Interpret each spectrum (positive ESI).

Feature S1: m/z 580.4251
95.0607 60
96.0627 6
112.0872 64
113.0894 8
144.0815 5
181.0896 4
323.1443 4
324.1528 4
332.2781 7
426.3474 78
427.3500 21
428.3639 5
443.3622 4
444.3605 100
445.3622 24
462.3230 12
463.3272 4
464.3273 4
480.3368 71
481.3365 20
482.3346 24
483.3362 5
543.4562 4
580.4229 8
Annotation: Small ions: 112.0872 C5H10N3+, 95.0607 C5H7N2+. RT 7.9 min.

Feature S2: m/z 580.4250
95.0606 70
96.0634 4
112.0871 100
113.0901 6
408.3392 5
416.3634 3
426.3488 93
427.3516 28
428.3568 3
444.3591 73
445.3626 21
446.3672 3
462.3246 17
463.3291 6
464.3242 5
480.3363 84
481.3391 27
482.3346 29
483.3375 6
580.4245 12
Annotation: Small ions: 112.0871 C5H10N3+, 95.0606 C5H7N2+. RT 8.0 min.

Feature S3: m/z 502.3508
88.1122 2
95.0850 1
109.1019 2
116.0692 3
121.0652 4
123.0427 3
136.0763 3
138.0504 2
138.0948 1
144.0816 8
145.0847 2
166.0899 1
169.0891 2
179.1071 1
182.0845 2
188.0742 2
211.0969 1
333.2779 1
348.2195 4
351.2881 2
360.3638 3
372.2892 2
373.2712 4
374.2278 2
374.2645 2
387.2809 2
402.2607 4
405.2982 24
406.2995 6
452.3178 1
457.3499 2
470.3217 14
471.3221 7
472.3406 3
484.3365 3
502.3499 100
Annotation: Best ion formula, uncertain: C28H49NNaO5+. This ion alone may not settle the call. RT 8.2 min.
Fragment ions: 502.3499 precursor | 472.3406 C27H47NNaO4+ loss of CH2O | 405.2982 C23H42NaO4+ loss of C5H7NO | 402.2607 C22H37NNaO4+ | 373.2712 C22H38NaO3+ | 360.3638 C25H46N+ | 351.2881 C20H40NaO3+ | 211.0969 C11H15O4+ | 179.1071 C11H15O2+ | 136.0763 C8H10NO+ | 123.0427 C5H8NaO2+ | 121.0652 C8H9O+ | 109.1019 C8H13+ | 95.0850 C7H11+ | 88.1122 C5H14N+

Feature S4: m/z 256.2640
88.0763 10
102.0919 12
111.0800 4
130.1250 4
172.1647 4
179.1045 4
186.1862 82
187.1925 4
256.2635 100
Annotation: Ion C16H34NO+, likely [M+H]+ of C16H33NO; structure open. Likely class: Fatty Acyls. RT 8.0 min.
Fragment ions: 256.2635 precursor | 186.1862 C11H24NO+ loss of C5H10 | 111.0800 C7H11O+ | 102.0919 C5H12NO+ | 88.0763 C4H10NO+
Structure candidates for C16H33NO [M+H]+, most likely first: amylamine-C11:0, CCCCCCCCCCC(=O)NCCCCC (12%) | N-(3-methylbutyl)undecanamide, CCCCCCCCCCC(=O)NCCC(C)C (7%) | none of these (81%)

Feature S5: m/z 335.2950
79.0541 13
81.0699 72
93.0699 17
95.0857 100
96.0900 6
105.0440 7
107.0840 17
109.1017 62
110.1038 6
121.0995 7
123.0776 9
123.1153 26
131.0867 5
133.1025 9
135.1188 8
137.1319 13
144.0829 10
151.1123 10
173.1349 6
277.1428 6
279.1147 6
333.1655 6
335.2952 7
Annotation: Formula candidates: C22H39O2+ 0.56. If C22H39O2+: peaks explained: 151.1123 C10H15O+, 137.1319 C10H17+, 131.0867 C10H11+, 109.1017 C8H13+, 95.0857 C7H11+, 93.0699 C7H9+, 81.0699 C6H9+, 79.0541 C6H7+. RT 8.2 min.

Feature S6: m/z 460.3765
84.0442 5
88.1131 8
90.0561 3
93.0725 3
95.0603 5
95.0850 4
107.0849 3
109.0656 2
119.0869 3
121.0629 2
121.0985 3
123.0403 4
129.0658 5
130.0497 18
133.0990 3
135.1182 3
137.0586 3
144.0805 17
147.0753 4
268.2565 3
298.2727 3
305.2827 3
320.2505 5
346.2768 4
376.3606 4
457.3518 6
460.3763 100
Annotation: Ion C27H51NNaO3+, likely [M+Na]+ of C27H51NO3; structure open. This ion alone may not settle the call. RT 8.4 min.
Fragment ions: 460.3763 precursor | 305.2827 C19H38NaO+ | 130.0497 C5H8NO3+ | 121.0629 C6H10NaO+ | 109.0656 C7H9O+ | 107.0849 C8H11+ | 95.0850 C7H11+ | 88.1131 C5H14N+ | 84.0442 C4H6NO+

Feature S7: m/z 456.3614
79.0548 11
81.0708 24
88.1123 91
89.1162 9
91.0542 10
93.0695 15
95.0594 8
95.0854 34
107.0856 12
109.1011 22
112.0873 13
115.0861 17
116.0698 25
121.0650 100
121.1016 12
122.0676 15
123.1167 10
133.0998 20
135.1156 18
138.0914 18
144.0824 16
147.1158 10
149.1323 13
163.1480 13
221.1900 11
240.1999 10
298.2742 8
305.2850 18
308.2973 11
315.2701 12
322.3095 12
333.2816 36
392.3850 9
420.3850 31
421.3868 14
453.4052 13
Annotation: Neutral losses: HCl to 420.3850. Small ions: 163.1480 C12H19+, 149.1323 C11H17+, 138.0914 C8H12NO+, 123.1167 C9H15+, 121.1016 C9H13+, 121.0650 C8H9O+, 115.0861 C5H11N2O+, 112.0873 C5H10N3+, 109.1011 C8H13+, 107.0856 C8H11+, 95.0854 C7H11+, 93.0695 C7H9+, 91.0542 C7H7+, 88.1123 C5H14N+, 79.0548 C6H7+. RT 8.0 min.

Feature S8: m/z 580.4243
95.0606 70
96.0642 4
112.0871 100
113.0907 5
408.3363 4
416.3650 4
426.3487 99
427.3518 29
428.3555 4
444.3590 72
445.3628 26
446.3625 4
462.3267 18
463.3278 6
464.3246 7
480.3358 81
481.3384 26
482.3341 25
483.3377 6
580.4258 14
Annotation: Small ions: 112.0871 C5H10N3+, 95.0606 C5H7N2+. RT 7.9 min.

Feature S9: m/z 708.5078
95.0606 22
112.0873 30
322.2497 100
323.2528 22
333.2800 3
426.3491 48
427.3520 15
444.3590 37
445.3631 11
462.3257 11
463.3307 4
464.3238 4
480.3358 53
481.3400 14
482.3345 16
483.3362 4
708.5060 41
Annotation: Small ions: 112.0873 C5H10N3+, 95.0606 C5H7N2+. RT 8.1 min.

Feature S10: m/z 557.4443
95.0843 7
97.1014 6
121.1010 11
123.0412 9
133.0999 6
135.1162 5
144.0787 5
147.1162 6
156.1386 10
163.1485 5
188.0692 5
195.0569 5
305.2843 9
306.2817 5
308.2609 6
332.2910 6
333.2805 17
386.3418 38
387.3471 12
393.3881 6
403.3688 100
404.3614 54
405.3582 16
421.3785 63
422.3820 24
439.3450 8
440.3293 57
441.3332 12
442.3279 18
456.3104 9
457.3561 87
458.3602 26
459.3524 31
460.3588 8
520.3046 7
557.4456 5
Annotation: Small ions: 156.1386 C9H18NO+, 121.1010 C9H13+, 97.1014 C7H13+. RT 7.9 min.

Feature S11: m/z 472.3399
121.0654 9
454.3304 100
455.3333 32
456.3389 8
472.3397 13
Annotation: Neutral losses: H2O to 454.3304. Small ions: 121.0654 C8H9O+. RT 8.1 min.

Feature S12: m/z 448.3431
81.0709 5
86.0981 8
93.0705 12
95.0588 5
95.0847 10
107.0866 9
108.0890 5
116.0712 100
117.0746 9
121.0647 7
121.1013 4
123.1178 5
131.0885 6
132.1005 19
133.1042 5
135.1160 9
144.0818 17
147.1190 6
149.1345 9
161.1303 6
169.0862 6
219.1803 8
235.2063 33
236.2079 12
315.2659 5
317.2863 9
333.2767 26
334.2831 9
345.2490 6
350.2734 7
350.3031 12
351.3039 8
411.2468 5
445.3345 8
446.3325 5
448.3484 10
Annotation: Best ion formula, uncertain: C27H46NO4+. This ion alone may not settle the call. RT 8.2 min.
Fragment ions: 351.3039 C26H39+ loss of CH7NO4 | 235.2063 C16H27O+ | 169.0862 C9H13O3+ | 123.1178 C9H15+ | 121.1013 C9H13+ | 121.0647 C8H9O+ | 116.0712 C5H10NO2+ | 107.0866 C8H11+ | 95.0847 C7H11+ | 93.0705 C7H9+ | 81.0709 C6H9+

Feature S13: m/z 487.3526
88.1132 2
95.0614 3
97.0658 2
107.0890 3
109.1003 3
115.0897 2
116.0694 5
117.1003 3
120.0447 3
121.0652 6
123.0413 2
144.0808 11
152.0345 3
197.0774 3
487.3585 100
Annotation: Small ions: 121.0652 C8H9O+. RT 8.4 min.

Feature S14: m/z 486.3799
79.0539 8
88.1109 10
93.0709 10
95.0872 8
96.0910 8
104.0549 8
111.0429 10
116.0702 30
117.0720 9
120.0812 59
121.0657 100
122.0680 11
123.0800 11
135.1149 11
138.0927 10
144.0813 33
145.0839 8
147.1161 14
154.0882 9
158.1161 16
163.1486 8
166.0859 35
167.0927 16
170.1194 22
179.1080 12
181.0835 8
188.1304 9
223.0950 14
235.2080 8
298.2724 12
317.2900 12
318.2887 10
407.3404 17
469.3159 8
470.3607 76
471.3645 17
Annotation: Best ion formula, uncertain: C27H52NO6+. RT 8.3 min.
Fragment ions: 407.3404 C25H45NO3+• | 167.0927 C6H15O5+ | 166.0859 C9H12NO2+ | 163.1486 C12H19+ | 123.0800 C8H11O+ | 121.0657 C8H9O+ | 120.0812 C8H10N+ | 116.0702 C5H10NO2+ | 93.0709 C7H9+ | 79.0539 C6H7+

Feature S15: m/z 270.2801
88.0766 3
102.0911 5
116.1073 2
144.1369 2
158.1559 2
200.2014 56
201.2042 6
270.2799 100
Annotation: Ion C17H36NO+, likely [M+H]+ of C17H35NO; structure open. Likely class: Fatty Acyls. RT 8.3 min.
Fragment ions: 270.2799 precursor | 200.2014 C12H26NO+ loss of C5H10 | 102.0911 C5H12NO+ | 88.0766 C4H10NO+
Structure candidates for C17H35NO [M+H]+, most likely first: amylamine-C12:0, CCCCCCCCCCCC(=O)NCCCCC (30%) | none of these (70%)

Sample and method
Acquired on: maXis
Preparation in this study: Fatty acids chemically coupled to amines; crude mixtures analysed by LC-MS/MS on a Bruker maXis Q-ToF in positive mode, Kinetex polar C18 column, water/acetonitrile with 0.1% formic acid gradient.
This injection: method: LC-MS/MS positive mode, maXis Q-ToF; run type: standard; material: synthetic N-acyl amide mixture from C22:2 fatty acid
Data set: Synthetic mixtures of acyl amides
